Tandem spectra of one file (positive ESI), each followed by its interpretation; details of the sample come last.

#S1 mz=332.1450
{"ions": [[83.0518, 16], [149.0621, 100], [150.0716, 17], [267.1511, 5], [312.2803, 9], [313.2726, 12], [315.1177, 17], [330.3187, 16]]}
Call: Tentative composition C18H22NO5+. A better scan would help confirm this. Much of the strong signal is not assigned to this ion. Eluted at 501 s.

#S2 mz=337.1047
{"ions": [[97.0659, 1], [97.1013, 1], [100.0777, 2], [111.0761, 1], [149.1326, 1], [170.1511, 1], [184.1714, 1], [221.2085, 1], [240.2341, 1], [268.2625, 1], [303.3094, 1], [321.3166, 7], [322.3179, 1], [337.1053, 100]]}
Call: The ion is C18H18NaO5+. Another ion of the same compound would help confirm this. Eluted at 506 s.

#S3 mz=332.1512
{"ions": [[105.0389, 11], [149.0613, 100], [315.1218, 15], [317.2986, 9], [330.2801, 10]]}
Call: Ion C18H22NO5+, likely [M+NH4]+ of C18H18O5; structure open. A better scan would help confirm this. Eluted at 539 s.
Chance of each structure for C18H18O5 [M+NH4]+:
- Diethylene glycol dibenzoate, O=C(OCCOCCOC(=O)c1ccccc1)c1ccccc1, p=32%
- other, p=68%

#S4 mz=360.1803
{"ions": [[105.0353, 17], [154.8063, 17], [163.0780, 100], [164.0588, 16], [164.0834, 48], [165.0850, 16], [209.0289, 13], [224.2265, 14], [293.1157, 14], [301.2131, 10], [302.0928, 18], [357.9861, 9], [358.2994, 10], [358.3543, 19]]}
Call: Tentative composition C20H26NO5+. Much of the strong signal is not assigned to this ion. Eluted at 525 s.

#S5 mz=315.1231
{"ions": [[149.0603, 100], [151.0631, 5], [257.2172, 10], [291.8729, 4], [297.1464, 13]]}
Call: Tentatively Diethylene glycol dibenzoate, O=C(OCCOCCOC(=O)c1ccccc1)c1ccccc1 (C18H18O5, [M+H]+). A better scan would help confirm this. Eluted at 522 s.
Chance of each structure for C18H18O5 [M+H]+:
- Diethylene glycol dibenzoate, O=C(OCCOCCOC(=O)c1ccccc1)c1ccccc1, p=63%
- other, p=37%

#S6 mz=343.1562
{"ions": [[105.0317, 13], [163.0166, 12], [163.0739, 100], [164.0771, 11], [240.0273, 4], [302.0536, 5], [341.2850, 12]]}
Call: Tentatively Di(propylene glycol) dibenzoate, CC(COCC(C)OC(=O)c1ccccc1)OC(=O)c1ccccc1 (C20H22O5, [M+H]+). Likely class: Benzene and substituted derivatives. Eluted at 532 s.
Chance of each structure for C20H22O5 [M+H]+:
- Di(propylene glycol) dibenzoate, CC(COCC(C)OC(=O)c1ccccc1)OC(=O)c1ccccc1, p=60%
- 2-(2-benzoyloxypropoxy)propyl benzoate, CC(COC(=O)c1ccccc1)OCC(C)OC(=O)c1ccccc1, p=11%
- 3-(3-benzoyloxypropoxy)propyl benzoate, O=C(OCCCOCCCOC(=O)c1ccccc1)c1ccccc1, p=10%
- 2-(1-benzoyloxypropan-2-yloxy)propyl benzoate, CC(COC(=O)c1ccccc1)OC(C)COC(=O)c1ccccc1, p=9%
- other, p=10%

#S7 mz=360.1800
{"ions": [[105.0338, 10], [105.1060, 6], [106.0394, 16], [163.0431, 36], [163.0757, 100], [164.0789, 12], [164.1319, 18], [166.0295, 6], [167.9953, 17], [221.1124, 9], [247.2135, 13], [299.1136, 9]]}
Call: The ion is C20H26NO5+. A better scan would help confirm this. Eluted at 529 s.

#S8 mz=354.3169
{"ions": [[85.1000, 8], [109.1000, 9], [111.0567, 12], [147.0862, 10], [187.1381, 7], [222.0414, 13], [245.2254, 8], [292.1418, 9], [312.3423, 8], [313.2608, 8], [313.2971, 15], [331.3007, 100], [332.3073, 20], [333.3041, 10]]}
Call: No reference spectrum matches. No confident formula. Fragments with one fitting formula: 111.0567 C5H7N2O+, 85.1000 C6H13+. Eluted at 503 s.

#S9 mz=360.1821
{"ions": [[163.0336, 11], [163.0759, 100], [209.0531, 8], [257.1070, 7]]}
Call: Tentatively Di(propylene glycol) dibenzoate, CC(COCC(C)OC(=O)c1ccccc1)OC(=O)c1ccccc1 (C20H22O5, [M+NH4]+). Likely class: Benzene and substituted derivatives. A better scan would help confirm this. Eluted at 521 s.
Chance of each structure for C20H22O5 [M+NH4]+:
- Di(propylene glycol) dibenzoate, CC(COCC(C)OC(=O)c1ccccc1)OC(=O)c1ccccc1, p=56%
- 2-(2-benzoyloxypropoxy)propyl benzoate, CC(COC(=O)c1ccccc1)OCC(C)OC(=O)c1ccccc1, p=10%
- 2-(1-benzoyloxypropan-2-yloxy)propyl benzoate, CC(COC(=O)c1ccccc1)OC(C)COC(=O)c1ccccc1, p=5%
- 3-(3-benzoyloxypropoxy)propyl benzoate, O=C(OCCCOCCCOC(=O)c1ccccc1)c1ccccc1, p=4%
- other, p=25%

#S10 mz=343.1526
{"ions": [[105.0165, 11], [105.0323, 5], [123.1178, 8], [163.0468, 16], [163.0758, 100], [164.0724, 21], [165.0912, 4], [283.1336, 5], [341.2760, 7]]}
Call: Tentatively Di(propylene glycol) dibenzoate, CC(COCC(C)OC(=O)c1ccccc1)OC(=O)c1ccccc1 (C20H22O5, [M+H]+). Likely class: Benzene and substituted derivatives. A better scan would help confirm this. Eluted at 566 s.
Chance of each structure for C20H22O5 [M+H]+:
- Di(propylene glycol) dibenzoate, CC(COCC(C)OC(=O)c1ccccc1)OC(=O)c1ccccc1, p=56%
- 2-(2-benzoyloxypropoxy)propyl benzoate, CC(COC(=O)c1ccccc1)OCC(C)OC(=O)c1ccccc1, p=10%
- 3-(3-benzoyloxypropoxy)propyl benzoate, O=C(OCCCOCCCOC(=O)c1ccccc1)c1ccccc1, p=9%
- 2-(1-benzoyloxypropan-2-yloxy)propyl benzoate, CC(COC(=O)c1ccccc1)OC(C)COC(=O)c1ccccc1, p=8%
- other, p=17%

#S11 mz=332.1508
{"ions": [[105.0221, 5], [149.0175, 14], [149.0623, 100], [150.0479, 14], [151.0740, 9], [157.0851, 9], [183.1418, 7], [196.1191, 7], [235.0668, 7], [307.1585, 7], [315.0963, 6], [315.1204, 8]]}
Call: Tentative composition C18H22NO5+. Much of the strong signal is not assigned to this ion. Eluted at 538 s.

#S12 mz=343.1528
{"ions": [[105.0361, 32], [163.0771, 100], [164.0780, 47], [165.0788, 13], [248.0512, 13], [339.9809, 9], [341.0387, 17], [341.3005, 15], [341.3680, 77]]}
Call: The ion is C20H23O5+. A better scan would help confirm this. Much of the strong signal is not assigned to this ion. Eluted at 533 s.

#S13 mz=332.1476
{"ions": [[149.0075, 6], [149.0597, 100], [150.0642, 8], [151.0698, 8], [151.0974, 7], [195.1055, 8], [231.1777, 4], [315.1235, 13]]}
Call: [M+NH4]+ of C18H18O5; a weak lead is Diethylene glycol dibenzoate, O=C(OCCOCCOC(=O)c1ccccc1)c1ccccc1 or something close to it. Eluted at 571 s.
Chance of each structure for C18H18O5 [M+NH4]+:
- Diethylene glycol dibenzoate, O=C(OCCOCCOC(=O)c1ccccc1)c1ccccc1, p=38%
- other, p=62%

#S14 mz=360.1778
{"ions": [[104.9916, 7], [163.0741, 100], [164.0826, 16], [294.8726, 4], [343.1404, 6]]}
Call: Tentative composition C20H26NO5+. A better scan would help confirm this. Eluted at 568 s.

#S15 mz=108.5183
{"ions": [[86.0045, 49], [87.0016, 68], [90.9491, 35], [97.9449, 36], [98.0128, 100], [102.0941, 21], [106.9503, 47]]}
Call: Likely inorganic or metal-containing ion. A better scan would help confirm this. Eluted at 597 s.

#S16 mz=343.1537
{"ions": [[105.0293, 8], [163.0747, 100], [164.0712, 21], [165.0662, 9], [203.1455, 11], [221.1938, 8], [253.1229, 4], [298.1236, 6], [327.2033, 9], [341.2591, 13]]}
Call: Likely Di(propylene glycol) dibenzoate, CC(COCC(C)OC(=O)c1ccccc1)OC(=O)c1ccccc1 or a close isomer (C20H22O5, [M+H]+). Likely class: Benzene and substituted derivatives. A better scan would help confirm this. Eluted at 529 s.
Chance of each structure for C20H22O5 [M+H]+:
- Di(propylene glycol) dibenzoate, CC(COCC(C)OC(=O)c1ccccc1)OC(=O)c1ccccc1, p=31%
- 2-(2-benzoyloxypropoxy)propyl benzoate, CC(COC(=O)c1ccccc1)OCC(C)OC(=O)c1ccccc1, p=9%
- 3-(3-benzoyloxypropoxy)propyl benzoate, O=C(OCCCOCCCOC(=O)c1ccccc1)c1ccccc1, p=4%
- 2-(1-benzoyloxypropan-2-yloxy)propyl benzoate, CC(COC(=O)c1ccccc1)OC(C)COC(=O)c1ccccc1, p=3%
- other, p=53%

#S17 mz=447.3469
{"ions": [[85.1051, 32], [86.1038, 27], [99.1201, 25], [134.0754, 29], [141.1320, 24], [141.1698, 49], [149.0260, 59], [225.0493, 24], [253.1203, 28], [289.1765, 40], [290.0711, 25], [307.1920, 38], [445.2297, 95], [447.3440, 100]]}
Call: Tentative composition C28H47O4+. Much of the strong signal is not assigned to this ion. Eluted at 542 s.

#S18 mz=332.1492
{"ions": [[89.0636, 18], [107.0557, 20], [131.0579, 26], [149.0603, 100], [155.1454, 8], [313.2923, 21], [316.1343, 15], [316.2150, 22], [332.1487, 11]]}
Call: The ion is C18H22NO5+. A better scan would help confirm this. Eluted at 503 s.
Chance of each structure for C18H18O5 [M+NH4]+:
- Diethylene glycol dibenzoate, O=C(OCCOCCOC(=O)c1ccccc1)c1ccccc1, p=30%
- other, p=70%

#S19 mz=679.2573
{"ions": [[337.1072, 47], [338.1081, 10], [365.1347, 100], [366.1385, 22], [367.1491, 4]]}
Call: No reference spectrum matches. Ranked ion formulas (unconfirmed): C26H48O18P+ 0.11. Eluted at 540 s.

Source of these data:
Mass spectrometer: maXis
Study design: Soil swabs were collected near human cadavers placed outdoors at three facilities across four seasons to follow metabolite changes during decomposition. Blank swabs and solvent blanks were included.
Run type: blank
Method: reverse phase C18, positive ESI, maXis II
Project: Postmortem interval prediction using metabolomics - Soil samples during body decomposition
